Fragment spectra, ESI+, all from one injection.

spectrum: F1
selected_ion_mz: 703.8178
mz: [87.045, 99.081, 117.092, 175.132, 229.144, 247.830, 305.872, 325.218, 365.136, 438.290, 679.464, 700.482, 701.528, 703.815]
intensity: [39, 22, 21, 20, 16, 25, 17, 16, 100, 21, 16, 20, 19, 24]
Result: Fragments with one fitting formula: 117.092 C6H13O2+, 99.081 C6H11O+, 87.045 C4H7O2+. Formula: undetermined. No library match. Retention 630 s.

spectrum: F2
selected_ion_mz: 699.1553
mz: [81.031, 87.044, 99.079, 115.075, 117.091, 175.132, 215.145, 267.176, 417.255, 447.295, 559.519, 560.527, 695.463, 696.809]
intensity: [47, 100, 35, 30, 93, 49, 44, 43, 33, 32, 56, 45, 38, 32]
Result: Fragments with one fitting formula: 115.075 C6H11O2+, 87.044 C4H7O2+. Formula: undetermined. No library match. Retention 631 s.

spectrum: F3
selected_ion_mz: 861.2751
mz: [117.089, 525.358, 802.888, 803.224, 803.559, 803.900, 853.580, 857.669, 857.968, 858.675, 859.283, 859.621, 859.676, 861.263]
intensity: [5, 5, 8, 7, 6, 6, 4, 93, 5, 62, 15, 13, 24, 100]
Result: Ion formula probably C36H49N2O22+. This ion alone may not settle the call. Retention 631 s.

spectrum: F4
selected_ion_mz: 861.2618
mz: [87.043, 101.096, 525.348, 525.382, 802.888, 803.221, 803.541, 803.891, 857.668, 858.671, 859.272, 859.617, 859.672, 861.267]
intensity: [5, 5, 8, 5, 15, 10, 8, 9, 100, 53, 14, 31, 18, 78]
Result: Fragments with one fitting formula: 101.096 C6H13O+, 87.043 C4H7O2+. Formula: undetermined. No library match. Retention 632 s.

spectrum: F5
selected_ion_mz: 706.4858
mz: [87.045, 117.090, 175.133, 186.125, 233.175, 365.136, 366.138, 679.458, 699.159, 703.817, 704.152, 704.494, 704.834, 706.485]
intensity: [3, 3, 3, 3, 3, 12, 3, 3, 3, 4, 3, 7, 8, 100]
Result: Fragments with one fitting formula: 87.045 C4H7O2+. Formula: undetermined. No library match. Retention 632 s.

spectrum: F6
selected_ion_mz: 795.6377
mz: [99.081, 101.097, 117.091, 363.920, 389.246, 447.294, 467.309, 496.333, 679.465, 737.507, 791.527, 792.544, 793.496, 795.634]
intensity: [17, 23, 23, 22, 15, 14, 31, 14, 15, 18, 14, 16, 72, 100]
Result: Fragments with one fitting formula: 117.091 C6H13O2+, 101.097 C6H13O+. Formula: undetermined. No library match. Retention 633 s.

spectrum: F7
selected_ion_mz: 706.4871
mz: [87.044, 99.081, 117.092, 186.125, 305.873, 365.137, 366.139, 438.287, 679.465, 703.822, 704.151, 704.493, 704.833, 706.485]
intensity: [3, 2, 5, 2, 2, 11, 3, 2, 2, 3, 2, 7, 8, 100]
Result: Fragments with one fitting formula: 117.092 C6H13O2+, 99.081 C6H11O+, 87.044 C4H7O2+. Formula: undetermined. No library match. Retention 633 s.

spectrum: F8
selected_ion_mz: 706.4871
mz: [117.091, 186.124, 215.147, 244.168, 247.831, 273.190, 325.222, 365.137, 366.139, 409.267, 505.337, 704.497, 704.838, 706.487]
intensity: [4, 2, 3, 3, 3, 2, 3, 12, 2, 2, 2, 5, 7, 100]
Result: Fragments with one fitting formula: 117.091 C6H13O2+. Formula: undetermined. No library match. Retention 635 s.

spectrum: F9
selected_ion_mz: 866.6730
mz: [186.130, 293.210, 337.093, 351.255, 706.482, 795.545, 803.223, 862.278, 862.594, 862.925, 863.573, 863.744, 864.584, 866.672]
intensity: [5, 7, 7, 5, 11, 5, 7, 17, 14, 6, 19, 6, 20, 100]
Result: Ion formula probably C48H93NNaO10+. This ion alone may not settle the call. Retention 636 s.

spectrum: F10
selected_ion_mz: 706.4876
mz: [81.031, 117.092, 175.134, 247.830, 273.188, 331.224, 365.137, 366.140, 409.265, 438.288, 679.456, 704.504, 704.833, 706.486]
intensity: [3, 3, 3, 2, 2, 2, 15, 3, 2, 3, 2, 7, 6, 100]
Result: Fragments with one fitting formula: 117.092 C6H13O2+. Formula: undetermined. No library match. Retention 637 s.

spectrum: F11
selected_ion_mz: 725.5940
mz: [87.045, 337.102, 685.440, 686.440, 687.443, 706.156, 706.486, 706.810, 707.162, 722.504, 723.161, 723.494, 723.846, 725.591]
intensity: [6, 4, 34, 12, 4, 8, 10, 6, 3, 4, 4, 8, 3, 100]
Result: Fragments with one fitting formula: 87.045 C4H7O2+. Formula: undetermined. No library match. Retention 638 s.

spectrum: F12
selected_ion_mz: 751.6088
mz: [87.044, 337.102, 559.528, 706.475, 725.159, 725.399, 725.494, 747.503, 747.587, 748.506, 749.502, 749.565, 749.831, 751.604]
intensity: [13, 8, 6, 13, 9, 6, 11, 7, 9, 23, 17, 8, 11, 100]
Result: Fragments with one fitting formula: 87.044 C4H7O2+. Formula: undetermined. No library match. Retention 642 s.

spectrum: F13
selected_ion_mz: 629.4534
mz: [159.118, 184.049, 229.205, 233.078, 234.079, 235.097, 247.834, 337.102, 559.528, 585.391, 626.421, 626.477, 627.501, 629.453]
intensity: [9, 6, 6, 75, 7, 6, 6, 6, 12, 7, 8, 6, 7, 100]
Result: Ion formula probably C37H61N2O6+. This scan alone may not settle the call. Retention 645 s.

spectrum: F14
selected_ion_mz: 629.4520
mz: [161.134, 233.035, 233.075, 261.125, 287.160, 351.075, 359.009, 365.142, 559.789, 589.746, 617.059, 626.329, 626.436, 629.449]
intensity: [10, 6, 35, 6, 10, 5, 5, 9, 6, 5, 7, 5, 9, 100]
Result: Ion formula probably C37H61N2O6+. This scan alone may not settle the call. Retention 646 s.

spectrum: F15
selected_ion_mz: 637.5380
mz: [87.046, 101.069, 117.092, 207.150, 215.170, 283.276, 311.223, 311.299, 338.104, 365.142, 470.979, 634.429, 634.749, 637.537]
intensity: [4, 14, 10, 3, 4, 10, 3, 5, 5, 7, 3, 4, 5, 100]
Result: Reads as inorganic or metal-containing ion. This scan alone may not settle the call. Confidence 0.78. Retention 646 s.

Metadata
Organism or sample type: Homo sapiens
Acquired on: maXis
Preparation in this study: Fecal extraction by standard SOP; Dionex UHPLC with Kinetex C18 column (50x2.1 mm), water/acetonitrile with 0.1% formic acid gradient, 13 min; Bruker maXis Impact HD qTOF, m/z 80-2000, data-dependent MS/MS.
Run details: material: feces
Project: Danone fermentation study
Repository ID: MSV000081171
